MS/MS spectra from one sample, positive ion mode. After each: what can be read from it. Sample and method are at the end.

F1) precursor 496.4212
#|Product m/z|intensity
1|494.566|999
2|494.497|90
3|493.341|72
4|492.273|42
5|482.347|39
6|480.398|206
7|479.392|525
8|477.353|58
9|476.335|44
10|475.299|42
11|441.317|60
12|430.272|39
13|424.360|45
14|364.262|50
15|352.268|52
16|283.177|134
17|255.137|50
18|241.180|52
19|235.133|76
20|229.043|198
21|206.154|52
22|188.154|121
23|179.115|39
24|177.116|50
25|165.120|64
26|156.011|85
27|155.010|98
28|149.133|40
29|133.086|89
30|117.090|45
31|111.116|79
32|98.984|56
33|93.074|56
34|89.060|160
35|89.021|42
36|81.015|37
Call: Ion formula probably C26H58NO7+. A better scan would help confirm this. It comes off at 7.0 min.

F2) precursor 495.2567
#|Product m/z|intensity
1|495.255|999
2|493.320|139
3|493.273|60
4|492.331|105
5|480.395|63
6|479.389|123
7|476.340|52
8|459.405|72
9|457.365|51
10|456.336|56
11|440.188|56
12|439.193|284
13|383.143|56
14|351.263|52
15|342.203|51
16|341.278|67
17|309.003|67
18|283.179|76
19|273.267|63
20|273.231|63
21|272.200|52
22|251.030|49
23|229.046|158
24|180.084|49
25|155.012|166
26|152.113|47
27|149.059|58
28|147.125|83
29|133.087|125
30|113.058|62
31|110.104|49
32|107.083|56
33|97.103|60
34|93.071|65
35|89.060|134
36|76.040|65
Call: Neutral losses: C4H8 to 439.193. By mass alone: 89.060 C4H9O2+, 76.040 C2H6NO2+. Commonly read as 89.060 (polyethylene glycol unit), though other structures fit. It comes off at 7.1 min.

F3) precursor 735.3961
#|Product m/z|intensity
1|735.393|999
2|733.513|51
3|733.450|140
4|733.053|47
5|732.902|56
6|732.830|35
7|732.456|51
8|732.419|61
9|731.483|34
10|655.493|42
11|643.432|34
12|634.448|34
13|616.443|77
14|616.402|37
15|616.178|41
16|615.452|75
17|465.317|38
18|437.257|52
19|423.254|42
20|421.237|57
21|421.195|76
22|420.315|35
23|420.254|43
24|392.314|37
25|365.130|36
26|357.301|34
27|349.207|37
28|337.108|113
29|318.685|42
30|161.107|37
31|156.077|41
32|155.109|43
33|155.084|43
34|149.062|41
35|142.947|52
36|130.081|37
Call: By mass alone: 161.107 C10H13N2+, 155.084 C12H11+. It comes off at 7.1 min.

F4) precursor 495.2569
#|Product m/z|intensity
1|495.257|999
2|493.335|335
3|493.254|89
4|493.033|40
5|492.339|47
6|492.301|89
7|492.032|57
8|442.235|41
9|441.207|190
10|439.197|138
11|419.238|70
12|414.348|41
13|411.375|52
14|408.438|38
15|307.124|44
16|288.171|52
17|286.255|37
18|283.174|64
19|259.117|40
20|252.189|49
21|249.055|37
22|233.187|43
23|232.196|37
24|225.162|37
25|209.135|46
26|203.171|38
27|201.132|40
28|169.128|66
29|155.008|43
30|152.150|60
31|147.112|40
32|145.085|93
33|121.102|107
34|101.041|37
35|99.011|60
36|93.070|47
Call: By mass alone: 147.112 C6H15N2O2+, 93.070 C7H9+. It comes off at 7.2 min.

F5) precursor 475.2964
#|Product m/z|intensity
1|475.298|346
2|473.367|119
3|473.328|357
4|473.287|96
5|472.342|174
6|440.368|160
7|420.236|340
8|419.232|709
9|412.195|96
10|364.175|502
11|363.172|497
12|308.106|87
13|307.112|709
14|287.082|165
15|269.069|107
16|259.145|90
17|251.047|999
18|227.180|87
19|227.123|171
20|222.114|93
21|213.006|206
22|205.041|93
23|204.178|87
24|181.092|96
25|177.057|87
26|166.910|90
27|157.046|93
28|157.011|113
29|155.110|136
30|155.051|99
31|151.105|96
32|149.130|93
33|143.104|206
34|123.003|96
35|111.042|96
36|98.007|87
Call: Ion formula probably C28H44O4P+. It comes off at 7.2 min.

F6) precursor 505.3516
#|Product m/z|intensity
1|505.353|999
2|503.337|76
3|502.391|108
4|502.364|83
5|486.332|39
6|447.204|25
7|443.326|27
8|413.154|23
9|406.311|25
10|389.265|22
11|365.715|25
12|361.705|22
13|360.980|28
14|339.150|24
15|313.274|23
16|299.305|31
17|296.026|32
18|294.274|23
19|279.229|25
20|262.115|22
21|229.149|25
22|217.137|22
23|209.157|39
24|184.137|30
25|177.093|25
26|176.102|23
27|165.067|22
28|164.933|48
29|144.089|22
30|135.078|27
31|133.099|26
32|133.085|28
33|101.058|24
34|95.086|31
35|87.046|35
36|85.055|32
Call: Ion formula probably C30H49O6+. A better scan would help confirm this. It comes off at 7.2 min.

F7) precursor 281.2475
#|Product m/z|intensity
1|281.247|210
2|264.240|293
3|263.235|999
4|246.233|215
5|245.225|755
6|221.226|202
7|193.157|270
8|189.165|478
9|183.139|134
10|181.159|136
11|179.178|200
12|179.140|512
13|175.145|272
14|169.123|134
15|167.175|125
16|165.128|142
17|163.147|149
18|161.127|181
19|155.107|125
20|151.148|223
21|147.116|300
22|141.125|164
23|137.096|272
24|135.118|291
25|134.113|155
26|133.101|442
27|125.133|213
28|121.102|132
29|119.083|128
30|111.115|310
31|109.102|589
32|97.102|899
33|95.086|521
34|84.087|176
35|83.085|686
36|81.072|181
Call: C18H33O2+; most likely C18H32O2 as [M+H]+. No structure assigned. Class: Fatty Acyls. It comes off at 7.2 min.
Fragment ions: 281.247 = precursor; 263.235 = C18H31O+ (loss of H2O); 246.233 = C18H30+•; 245.225 = C18H29+ (loss of 2 H2O); 221.226 = C16H29+ (loss of C2H4O2); 193.157 = C13H21O+ (loss of C5H12O); 181.159 = C12H21O+; 179.178 = C13H23+; 169.123 = C10H17O2+; 163.147 = C12H19+; 155.107 = C9H15O2+; 151.148 = C11H19+; 147.116 = C11H15+; 137.096 = C9H13O+; 133.101 = C10H13+; 109.102 = C8H13+; 95.086 = C7H11+; 83.085 = C6H11+

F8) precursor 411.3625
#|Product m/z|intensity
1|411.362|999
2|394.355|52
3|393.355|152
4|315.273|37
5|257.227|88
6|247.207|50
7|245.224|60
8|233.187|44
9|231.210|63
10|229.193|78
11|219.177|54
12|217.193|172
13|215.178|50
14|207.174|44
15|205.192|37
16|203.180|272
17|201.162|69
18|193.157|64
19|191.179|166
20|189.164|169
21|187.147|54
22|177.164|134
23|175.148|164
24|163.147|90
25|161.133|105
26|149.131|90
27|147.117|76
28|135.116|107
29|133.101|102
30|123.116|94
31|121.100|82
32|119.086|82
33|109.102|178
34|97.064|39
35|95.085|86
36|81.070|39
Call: C29H47O+; most likely C29H46O as [M+H]+. No structure assigned. Class: Prenol lipids. It comes off at 7.2 min.
Fragment ions: 411.362 = precursor; 231.210 = C17H27+; 217.193 = C16H25+; 215.178 = C16H23+; 207.174 = C14H23O+; 203.180 = C15H23+; 201.162 = C15H21+; 193.157 = C13H21O+; 191.179 = C14H23+; 189.164 = C14H21+; 187.147 = C14H19+; 177.164 = C13H21+; 175.148 = C13H19+; 163.147 = C12H19+; 161.133 = C12H17+; 147.117 = C11H15+; 135.116 = C10H15+; 133.101 = C10H13+; 123.116 = C9H15+; 121.100 = C9H13+; 97.064 = C6H9O+; 95.085 = C7H11+; 81.070 = C6H9+
Chance of each structure for C29H46O [M+H]+: 29% CC1(C)CCC2CCC3(C)C(=CCC4C5(C)CCC(=O)C(C)(C)C5CCC43C)C2C1; 3% CC1CCC2(C)CCC3(C)C(=CCC4C5(C)CCC(=O)C(C)C5CCC43C)C2C1C; 68% none of these

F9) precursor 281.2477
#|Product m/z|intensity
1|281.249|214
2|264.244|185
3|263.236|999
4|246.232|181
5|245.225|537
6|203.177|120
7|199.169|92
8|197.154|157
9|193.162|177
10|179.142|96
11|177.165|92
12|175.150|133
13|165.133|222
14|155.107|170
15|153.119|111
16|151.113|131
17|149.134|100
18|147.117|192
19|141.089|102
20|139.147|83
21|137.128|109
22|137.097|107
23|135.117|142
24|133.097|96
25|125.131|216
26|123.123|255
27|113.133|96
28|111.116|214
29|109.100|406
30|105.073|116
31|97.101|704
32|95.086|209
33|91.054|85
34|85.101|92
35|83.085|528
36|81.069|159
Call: Tentatively the lipid FA 18:2 (C18H32O2, [M+H]+). It comes off at 7.2 min.
Fragment ions: 281.249 = precursor; 263.236 = C18H31O+ (loss of H2O); 246.232 = C18H30+•; 245.225 = C18H29+ (loss of 2 H2O); 199.169 = C12H23O2+ (loss of C6H10); 197.154 = C12H21O2+ (loss of C6H12); 179.142 = C12H19O+; 155.107 = C9H15O2+; 147.117 = C11H15+; 137.097 = C9H13O+; 135.117 = C10H15+; 113.133 = C8H17+; 111.116 = C8H15+; 109.100 = C8H13+; 97.101 = C7H13+; 95.086 = C7H11+; 91.054 = C7H7+; 85.101 = C6H13+; 83.085 = C6H11+

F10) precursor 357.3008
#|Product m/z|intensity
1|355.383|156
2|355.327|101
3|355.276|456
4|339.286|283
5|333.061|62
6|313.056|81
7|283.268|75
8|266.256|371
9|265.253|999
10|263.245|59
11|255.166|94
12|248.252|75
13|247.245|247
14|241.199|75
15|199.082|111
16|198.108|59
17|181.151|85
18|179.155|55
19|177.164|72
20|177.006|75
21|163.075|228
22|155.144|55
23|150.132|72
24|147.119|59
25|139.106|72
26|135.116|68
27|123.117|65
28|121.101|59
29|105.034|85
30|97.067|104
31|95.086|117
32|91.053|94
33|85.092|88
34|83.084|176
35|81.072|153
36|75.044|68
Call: C21H41O4+; most likely C21H40O4 as [M+H]+. No structure assigned. It comes off at 7.3 min.

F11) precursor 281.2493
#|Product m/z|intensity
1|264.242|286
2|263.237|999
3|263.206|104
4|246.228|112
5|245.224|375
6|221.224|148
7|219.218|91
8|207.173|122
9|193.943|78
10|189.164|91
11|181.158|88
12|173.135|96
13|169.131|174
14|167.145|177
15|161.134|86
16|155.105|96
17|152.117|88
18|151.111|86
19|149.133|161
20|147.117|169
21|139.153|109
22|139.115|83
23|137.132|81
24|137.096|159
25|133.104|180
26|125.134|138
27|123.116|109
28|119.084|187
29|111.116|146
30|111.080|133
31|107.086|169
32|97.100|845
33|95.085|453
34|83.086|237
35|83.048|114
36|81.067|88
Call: C18H33O2+; most likely C18H32O2 as [M+H]+. No structure assigned. Class: Fatty Acyls. It comes off at 7.3 min.
Fragment ions: 263.237 = C18H31O+ (loss of H2O); 207.173 = C14H23O+ (loss of C4H10O); 181.158 = C12H21O+; 151.111 = C10H15O+; 149.133 = C11H17+; 147.117 = C11H15+; 137.132 = C10H17+; 137.096 = C9H13O+; 123.116 = C9H15+; 119.084 = C9H11+; 111.116 = C8H15+; 111.080 = C7H11O+; 107.086 = C8H11+; 95.085 = C7H11+; 83.086 = C6H11+; 83.048 = C5H7O+

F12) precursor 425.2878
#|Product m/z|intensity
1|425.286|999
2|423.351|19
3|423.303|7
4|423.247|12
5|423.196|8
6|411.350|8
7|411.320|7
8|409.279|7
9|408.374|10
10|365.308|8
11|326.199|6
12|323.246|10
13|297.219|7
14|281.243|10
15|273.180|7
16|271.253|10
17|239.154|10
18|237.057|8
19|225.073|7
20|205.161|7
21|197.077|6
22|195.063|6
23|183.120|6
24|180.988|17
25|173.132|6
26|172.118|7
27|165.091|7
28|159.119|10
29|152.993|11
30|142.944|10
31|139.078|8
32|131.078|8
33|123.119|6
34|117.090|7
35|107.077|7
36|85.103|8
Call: Ion formula probably C22H42NaO6+. A better scan would help confirm this. It comes off at 7.3 min.

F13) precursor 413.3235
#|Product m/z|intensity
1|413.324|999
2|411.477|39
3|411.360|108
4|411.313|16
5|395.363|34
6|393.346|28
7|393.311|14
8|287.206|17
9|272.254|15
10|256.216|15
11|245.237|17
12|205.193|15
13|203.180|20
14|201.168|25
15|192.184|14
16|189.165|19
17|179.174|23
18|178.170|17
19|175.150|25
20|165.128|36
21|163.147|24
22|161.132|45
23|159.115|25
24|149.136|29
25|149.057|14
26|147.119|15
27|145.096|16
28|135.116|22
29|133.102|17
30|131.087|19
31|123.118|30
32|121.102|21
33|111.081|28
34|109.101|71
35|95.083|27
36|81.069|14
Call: Ion formula probably C22H46NaO5+. Another ion of the same compound would help confirm this. It comes off at 7.3 min.

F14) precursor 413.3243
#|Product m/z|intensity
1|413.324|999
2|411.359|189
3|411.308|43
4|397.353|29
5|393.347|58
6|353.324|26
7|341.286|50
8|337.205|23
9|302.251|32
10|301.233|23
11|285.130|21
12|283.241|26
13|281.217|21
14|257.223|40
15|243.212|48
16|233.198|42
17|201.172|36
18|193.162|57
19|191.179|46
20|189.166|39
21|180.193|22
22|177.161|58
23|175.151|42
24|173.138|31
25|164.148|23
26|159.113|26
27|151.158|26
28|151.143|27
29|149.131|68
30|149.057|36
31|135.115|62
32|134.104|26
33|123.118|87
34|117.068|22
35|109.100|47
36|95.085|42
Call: By mass alone: 109.100 C8H13+, 95.085 C7H11+. It comes off at 7.3 min.

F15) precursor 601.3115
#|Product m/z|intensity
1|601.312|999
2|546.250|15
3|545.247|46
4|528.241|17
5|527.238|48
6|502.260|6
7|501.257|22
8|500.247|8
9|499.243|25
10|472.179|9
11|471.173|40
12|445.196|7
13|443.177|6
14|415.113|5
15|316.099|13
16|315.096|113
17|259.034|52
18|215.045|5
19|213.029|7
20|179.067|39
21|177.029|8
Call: C28H51NaO10P+; most likely C28H51O10P as [M+Na]+. No structure assigned. It comes off at 7.3 min.
Fragment ions: 601.312 = precursor; 545.247 = C24H43NaO10P+ (loss of C4H8); 527.238 = C24H41NaO9P+ (loss of C4H10O); 501.257 = C23H43NaO8P+; 471.173 = C20H33NaO9P+; 443.177 = C19H33NaO8P+; 415.113 = C16H25NaO9P+; 315.096 = C12H21NaO6P+; 215.045 = C7H13NaO4P+; 213.029 = C7H11NaO4P+; 179.067 = C8H12NaO3+; 177.029 = C4H11NaO4P+

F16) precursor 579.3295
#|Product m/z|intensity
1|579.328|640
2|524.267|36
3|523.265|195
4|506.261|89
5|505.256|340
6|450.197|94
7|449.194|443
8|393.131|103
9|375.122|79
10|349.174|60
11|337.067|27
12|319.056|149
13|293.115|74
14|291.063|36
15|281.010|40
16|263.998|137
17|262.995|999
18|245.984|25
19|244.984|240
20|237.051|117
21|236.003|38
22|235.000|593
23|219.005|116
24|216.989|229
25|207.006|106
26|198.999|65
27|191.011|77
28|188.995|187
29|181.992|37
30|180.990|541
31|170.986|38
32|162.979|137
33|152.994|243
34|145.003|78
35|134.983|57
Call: Ion formula probably C28H52O10P+. It comes off at 7.3 min.
Fragment ions: 579.328 = precursor; 523.265 = C24H44O10P+ (loss of C4H8); 505.256 = C24H42O9P+ (loss of C4H10O); 449.194 = C20H34O9P+; 393.131 = C16H26O9P+; 262.995 = C8H8O8P+; 244.984 = C8H6O7P+; 237.051 = C8H14O6P+; 235.000 = C7H8O7P+; 219.005 = C7H8O6P+; 216.989 = C7H6O6P+; 198.999 = C4H8O7P+; 191.011 = C6H8O5P+; 188.995 = C6H6O5P+; 180.990 = C4H6O6P+; 162.979 = C4H4O5P+; 152.994 = C3H6O5P+; 134.983 = C3H4O4P+

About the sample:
Organism or sample type: Homo sapiens
MS platform: maXis
Preparation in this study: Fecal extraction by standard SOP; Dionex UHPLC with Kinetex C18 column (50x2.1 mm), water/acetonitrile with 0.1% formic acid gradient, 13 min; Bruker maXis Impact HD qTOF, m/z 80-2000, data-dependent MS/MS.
Material: feces
Data set: Danone fermentation study
MassIVE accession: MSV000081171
